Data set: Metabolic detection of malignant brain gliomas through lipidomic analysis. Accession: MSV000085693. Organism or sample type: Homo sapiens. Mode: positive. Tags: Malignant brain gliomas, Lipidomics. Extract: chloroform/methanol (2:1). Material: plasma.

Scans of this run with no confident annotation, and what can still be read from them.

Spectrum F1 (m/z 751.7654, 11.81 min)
strong (>30%): 102.1283 [C6H16N+] 88.1128 [C5H14N+]
medium (5-30%): 264.2688 [C18H34N+] 59.0613 [C2H7N2+] 632.6343
weak (<5%): 60.0817 [C3H10N+] 89.1159 103.1316 633.6363
Call: Ion C48H99N2O3+, likely [M+NH4]+ of C48H95NO3; structure open. A better scan would help confirm this.

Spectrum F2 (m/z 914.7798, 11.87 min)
strong (>30%): 617.5143 [C39H69O5+] 81.0707 [C6H9+] 601.5204 [C39H69O4+] 95.0862 [C7H11+] 615.4995 [C39H67O5+] 67.0551 [C5H7+]
medium (5-30%): 71.0864 [C5H11+] 618.5188 69.0707 [C5H9+] 83.0865 [C6H11+] 109.1016 [C8H13+] 93.0706 [C7H9+] 121.1016 [C9H13+] 599.5059 [C39H67O4+] 602.5222 107.0862 [C8H11+] 79.0550 [C6H7+] 135.1174 [C10H15+]
Call: Best ion formula, uncertain: C57H104NO7+.

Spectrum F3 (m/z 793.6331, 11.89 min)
strong (>30%): 793.6322 [precursor]
medium (5-30%): 81.0707 [C6H9+] 95.0861 [C7H11+] 67.0550 [C5H7+] 513.3912 [C31H54NaO4+] 491.4106
weak (<5%): 109.1016 [C8H13+] 71.0863 [C5H11+] 69.0707 [C5H9+] 93.0706 [C7H9+] 85.1020 [C6H13+] 155.1437 [C10H19O+] 59.0612 57.0707 [C4H9+] 83.0863 [C6H11+] 599.5040 621.4852 [C39H66NaO4+] 133.1022 [C10H13+]
Call: Ion C49H86NaO6+, likely [M+Na]+ of C49H86O6; structure open.

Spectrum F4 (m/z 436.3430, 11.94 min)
strong (>30%): 149.0236 [C8H5O3+]
medium (5-30%): 167.0341 [C8H7O4+] 71.0863 [C5H11+] 57.0708 [C4H9+]
weak (<5%): 279.1587 150.0270 113.1329 88.1128 74.0971
Call: Ion C26H46NO4+, likely [M+NH4]+ of C26H42O4; structure open. Class: Benzene and substituted derivatives.
Candidates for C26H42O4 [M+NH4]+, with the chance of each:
  0.11 Dinonyl phthalate, CCCCCCCCCOC(=O)c1ccccc1C(=O)OCCCCCCCCC
  0.05 Octyl decyl phthalate, CCCCCCCCCCOC(=O)c1ccccc1C(=O)OCCCCCCCC
  0.04 1-O-heptyl 2-O-undecyl benzene-1,2-dicarboxylate, CCCCCCCCCCCOC(=O)c1ccccc1C(=O)OCCCCCCC
  0.03 bis(2-ethylheptyl) benzene-1,2-dicarboxylate, CCCCCC(CC)COC(=O)c1ccccc1C(=O)OCC(CC)CCCCC
  0.77 something else

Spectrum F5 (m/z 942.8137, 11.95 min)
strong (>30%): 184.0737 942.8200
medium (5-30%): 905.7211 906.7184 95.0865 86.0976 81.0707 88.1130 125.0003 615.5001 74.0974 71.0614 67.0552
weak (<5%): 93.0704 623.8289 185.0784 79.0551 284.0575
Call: Fragments with one fitting formula: 95.0865 C7H11+, 88.1130 C5H14N+, 86.0976 C5H12N+, 81.0707 C6H9+, 74.0974 C4H12N+, 71.0614 C3H7N2+, 67.0552 C5H7+.

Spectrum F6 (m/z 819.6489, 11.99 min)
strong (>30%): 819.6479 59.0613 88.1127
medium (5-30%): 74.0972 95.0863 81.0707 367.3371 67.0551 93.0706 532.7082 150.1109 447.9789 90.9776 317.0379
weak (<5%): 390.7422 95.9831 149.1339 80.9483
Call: Ion formula C51H88NaO6+; adduct and structure open. This ion alone may not settle the call. Some main peaks are unassigned, so the spectrum may be mixed.

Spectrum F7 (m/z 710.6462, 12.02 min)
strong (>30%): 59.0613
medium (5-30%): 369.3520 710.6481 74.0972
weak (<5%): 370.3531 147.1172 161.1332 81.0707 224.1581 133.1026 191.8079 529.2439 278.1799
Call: Best ion formula, uncertain: C47H84NO3+. A better scan would help confirm this. Some main peaks are unassigned, so the spectrum may be mixed.

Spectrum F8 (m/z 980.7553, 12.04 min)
strong (>30%): 291.2319 [C19H31O2+] 963.7291 [C60H99O9+ loss of NH3] 165.1275 [C11H17O+]
medium (5-30%): 109.0652 [C7H9O+] 964.7321 655.4939 [C41H67O6+] 235.1692 [C15H23O2+] 347.2582 [C22H35O3+] 292.2354 81.0706 [C6H9+] 95.0861 [C7H11+]
weak (<5%): 93.0705 [C7H9+] 656.4969 88.1127 71.0863 99.0810 79.0550 69.0707
Call: Ion C60H102NO9+, likely [M+NH4]+ of C60H98O9; structure open.
Candidates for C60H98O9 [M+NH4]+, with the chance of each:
  0.15 CCCCCc1cc(C)c(CCCCCCCCC(=O)OCC(COC(=O)CCCCCCCCc2oc(CCCCC)cc2C)OC(=O)CCCCCCCCc2oc(CCCCC)cc2C)o1 (in silico)
  0.85 something else

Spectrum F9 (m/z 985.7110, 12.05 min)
strong (>30%): 985.7100 [precursor]
medium (5-30%): 291.2319 677.4766 [C41H66NaO6+] 165.1275 [C11H17O+] 88.1127 347.2577 109.0653 [C7H9O+]
weak (<5%): 678.4799 81.0706 [C6H9+] 292.2353 331.2247 [C19H32NaO3+] 235.1692 [C15H23O2+] 95.0866 [C7H11+] 71.0864 [C5H11+] 329.2489 [C22H33O2+] 93.0708 [C7H9+] 69.0708 [C5H9+] 91.9287
Call: Ion C60H98NaO9+, likely [M+Na]+ of C60H98O9; structure open. This ion alone may not settle the call.

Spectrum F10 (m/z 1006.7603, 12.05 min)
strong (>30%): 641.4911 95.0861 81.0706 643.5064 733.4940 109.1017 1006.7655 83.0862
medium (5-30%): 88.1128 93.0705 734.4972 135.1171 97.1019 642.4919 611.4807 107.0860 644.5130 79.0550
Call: Fragments with one fitting formula: 135.1171 C10H15+, 109.1017 C8H13+, 107.0860 C8H11+, 97.1019 C7H13+, 95.0861 C7H11+, 93.0705 C7H9+, 88.1128 C5H14N+, 83.0862 C6H11+, 81.0706 C6H9+, 79.0550 C6H7+.

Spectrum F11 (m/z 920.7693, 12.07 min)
strong (>30%): 920.7743 [precursor] 74.0972 81.0707 [C6H9+] 67.0551 [C5H7+] 95.0864 [C7H11+]
medium (5-30%): 604.5409 602.5186 [C38H68NO4+] 88.1131 601.5194 [C39H69O4+] 83.0866 [C6H11+] 123.1172 [C9H15+] 79.0550 [C6H7+] 69.0707 [C5H9+] 135.1178 [C10H15+] 107.0857 [C8H11+] 109.1016 [C8H13+] 93.0709 [C7H9+] 266.8735
Call: Best ion formula, uncertain: C59H102NO6+. Class: Glycerolipids.

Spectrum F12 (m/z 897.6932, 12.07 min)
strong (>30%): 897.6948 [precursor]
medium (5-30%): 81.0706 [C6H9+] 95.0862 [C7H11+] 67.0551 [C5H7+] 93.0705 [C7H9+] 79.0550 [C6H7+] 619.4702 [C39H64NaO4+] 121.1015 [C9H13+] 107.0861 [C8H11+] 597.4880
weak (<5%): 109.1017 [C8H13+] 135.1171 [C10H15+] 91.0550 [C7H7+] 617.4534 [C39H62NaO4+] 119.0858 [C9H11+] 69.0708 [C5H9+] 105.0703 [C8H9+] 595.4729
Call: Ion C57H94NaO6+, likely [M+Na]+ of C57H94O6; structure open. Class: Glycerolipids.

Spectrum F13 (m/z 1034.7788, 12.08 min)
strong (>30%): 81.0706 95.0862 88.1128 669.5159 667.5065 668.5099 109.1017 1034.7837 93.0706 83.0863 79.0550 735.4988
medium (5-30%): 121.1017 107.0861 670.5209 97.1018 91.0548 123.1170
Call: Fragments with one fitting formula: 123.1170 C9H15+, 121.1017 C9H13+, 109.1017 C8H13+, 107.0861 C8H11+, 97.1018 C7H13+, 95.0862 C7H11+, 93.0706 C7H9+, 91.0548 C7H7+, 88.1128 C5H14N+, 83.0863 C6H11+, 81.0706 C6H9+, 79.0550 C6H7+.

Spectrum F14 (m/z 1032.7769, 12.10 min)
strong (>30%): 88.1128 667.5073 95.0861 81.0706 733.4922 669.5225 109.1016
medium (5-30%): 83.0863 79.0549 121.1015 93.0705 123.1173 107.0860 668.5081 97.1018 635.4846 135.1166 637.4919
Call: Fragments with one fitting formula: 135.1166 C10H15+, 123.1173 C9H15+, 121.1015 C9H13+, 109.1016 C8H13+, 107.0860 C8H11+, 97.1018 C7H13+, 95.0861 C7H11+, 93.0705 C7H9+, 88.1128 C5H14N+, 83.0863 C6H11+, 81.0706 C6H9+, 79.0549 C6H7+.

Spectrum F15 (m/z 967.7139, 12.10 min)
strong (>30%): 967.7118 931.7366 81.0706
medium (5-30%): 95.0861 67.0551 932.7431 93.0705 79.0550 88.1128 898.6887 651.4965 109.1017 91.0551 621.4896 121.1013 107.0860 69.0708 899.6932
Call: Fragments with one fitting formula: 121.1013 C9H13+, 109.1017 C8H13+, 107.0860 C8H11+, 95.0861 C7H11+, 93.0705 C7H9+, 91.0551 C7H7+, 88.1128 C5H14N+, 81.0706 C6H9+, 79.0550 C6H7+, 69.0708 C5H9+, 67.0551 C5H7+.

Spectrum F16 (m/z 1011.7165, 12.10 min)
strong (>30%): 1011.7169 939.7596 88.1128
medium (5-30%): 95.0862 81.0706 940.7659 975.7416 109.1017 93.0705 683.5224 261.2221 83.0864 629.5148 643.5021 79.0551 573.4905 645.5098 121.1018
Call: Mass differences fit HCl to 975.7416. Fragments with one fitting formula: 121.1018 C9H13+, 109.1017 C8H13+, 95.0862 C7H11+, 93.0705 C7H9+, 88.1128 C5H14N+, 83.0864 C6H11+, 81.0706 C6H9+, 79.0551 C6H7+.

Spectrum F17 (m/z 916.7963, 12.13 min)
strong (>30%): 617.5154 [C39H69O5+] 81.0706 [C6H9+] 95.0861 [C7H11+] 67.0550 [C5H7+] 603.5342 [C39H71O4+] 619.5320 [C39H71O5+] 69.0707 [C5H9+] 109.1016 [C8H13+] 601.5229 [C39H69O4+] 93.0704 [C7H9+] 79.0551 [C6H7+] 71.0864 [C5H11+]
medium (5-30%): 121.1016 [C9H13+] 83.0863 [C6H11+] 615.4985 [C39H67O5+] 618.5185 571.4701 135.1169 [C10H15+]
Call: Best ion formula, uncertain: C57H106NO7+.

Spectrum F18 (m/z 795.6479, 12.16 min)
strong (>30%): 795.6476 [precursor]
medium (5-30%): 81.0707 [C6H9+] 95.0861 [C7H11+] 67.0551 [C5H7+] 69.0707 [C5H9+]
weak (<5%): 493.4226 [C29H58NaO4+] 109.1017 [C8H13+] 83.0864 [C6H11+] 155.1429 [C10H19O+] 71.0864 [C5H11+] 93.0706 [C7H9+] 491.4121 [C31H55O4+] 57.0708 [C4H9+] 85.1019 [C6H13+] 97.1019 [C7H13+] 513.3932 623.5027 [C39H68NaO4+] 121.1017 [C9H13+]
Call: Best ion formula, uncertain: C49H88NaO6+.

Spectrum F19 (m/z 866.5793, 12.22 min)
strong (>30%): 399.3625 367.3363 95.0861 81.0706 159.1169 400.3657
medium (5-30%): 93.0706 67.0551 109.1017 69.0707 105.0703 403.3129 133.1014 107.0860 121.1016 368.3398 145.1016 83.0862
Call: Fragments with one fitting formula: 159.1169 C12H15+, 145.1016 C11H13+, 133.1014 C10H13+, 121.1016 C9H13+, 109.1017 C8H13+, 107.0860 C8H11+, 105.0703 C8H9+, 95.0861 C7H11+, 93.0706 C7H9+, 83.0862 C6H11+, 81.0706 C6H9+, 69.0707 C5H9+, 67.0551 C5H7+.

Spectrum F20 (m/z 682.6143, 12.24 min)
strong (>30%): 367.3363 [C27H43+] 369.3521 [C27H45+] 385.3466 [C27H45O+] 159.1171 [C12H15+] 95.0862 [C7H11+] 147.1170 [C11H15+]
medium (5-30%): 161.1327 [C12H17+] 81.0707 [C6H9+] 109.1017 [C8H13+] 133.1016 [C10H13+] 105.0704 [C8H9+] 135.1171 [C10H15+] 83.0863 [C6H11+] 69.0707 [C5H9+] 149.1328 [C11H17+] 145.1015 [C11H13+] 370.3549 121.1016 [C9H13+]
Call: Ion C45H80NO3+, likely [M+NH4]+ of C45H76O3; structure open. Class: Steroids and steroid derivatives. A better scan would help confirm this.

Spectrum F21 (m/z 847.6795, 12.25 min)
strong (>30%): 847.6791 [precursor]
medium (5-30%): 81.0706 [C6H9+] 95.0861 [C7H11+] 67.0551 [C5H7+]
weak (<5%): 93.0706 [C7H9+] 109.1017 [C8H13+] 69.0707 [C5H9+] 121.1015 [C9H13+] 79.0549 [C6H7+] 59.0612 74.0971 71.0863 [C5H11+] 83.0863 [C6H11+] 545.4578 123.1171 [C9H15+] 107.0860 [C8H11+] 619.4710 [C39H64NaO4+] 97.1019 [C7H13+]
Call: Best ion formula, uncertain: C53H92NaO6+.

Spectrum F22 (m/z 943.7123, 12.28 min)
strong (>30%): 943.7135 [precursor] 907.7357
medium (5-30%): 81.0706 [C6H9+] 95.0862 [C7H11+] 67.0551 [C5H7+] 91.0549 [C7H7+] 93.0705 [C7H9+] 908.7395 79.0550 [C6H7+] 597.4886 109.1017 [C8H13+] 119.0860 [C9H11+] 107.0862 [C8H11+] 88.1127 83.0863 [C6H11+] 131.0858 [C10H11+] 69.0707 [C5H9+] 627.4984
Call: Best ion formula, uncertain: C59H100KO6+. This ion alone may not settle the call.

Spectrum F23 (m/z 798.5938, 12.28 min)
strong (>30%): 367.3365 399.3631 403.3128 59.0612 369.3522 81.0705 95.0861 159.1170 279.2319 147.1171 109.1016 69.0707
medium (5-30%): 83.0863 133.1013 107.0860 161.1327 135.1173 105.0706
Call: Fragments with one fitting formula: 161.1327 C12H17+, 159.1170 C12H15+, 147.1171 C11H15+, 135.1173 C10H15+, 133.1013 C10H13+, 109.1016 C8H13+, 107.0860 C8H11+, 105.0706 C8H9+, 95.0861 C7H11+, 83.0863 C6H11+, 81.0705 C6H9+, 69.0707 C5H9+, 59.0612 C2H7N2+.

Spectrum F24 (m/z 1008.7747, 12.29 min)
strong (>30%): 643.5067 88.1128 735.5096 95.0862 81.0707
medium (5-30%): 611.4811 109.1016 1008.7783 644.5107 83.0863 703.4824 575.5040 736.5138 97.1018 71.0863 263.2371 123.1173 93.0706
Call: Fragments with one fitting formula: 123.1173 C9H15+, 109.1016 C8H13+, 97.1018 C7H13+, 95.0862 C7H11+, 93.0706 C7H9+, 88.1128 C5H14N+, 83.0863 C6H11+, 81.0707 C6H9+, 71.0863 C5H11+.

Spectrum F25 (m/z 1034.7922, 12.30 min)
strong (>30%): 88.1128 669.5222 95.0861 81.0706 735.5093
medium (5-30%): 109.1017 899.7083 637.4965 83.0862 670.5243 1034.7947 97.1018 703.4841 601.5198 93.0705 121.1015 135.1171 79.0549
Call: Fragments with one fitting formula: 135.1171 C10H15+, 121.1015 C9H13+, 109.1017 C8H13+, 97.1018 C7H13+, 95.0861 C7H11+, 93.0705 C7H9+, 88.1128 C5H14N+, 83.0862 C6H11+, 81.0706 C6H9+, 79.0549 C6H7+.
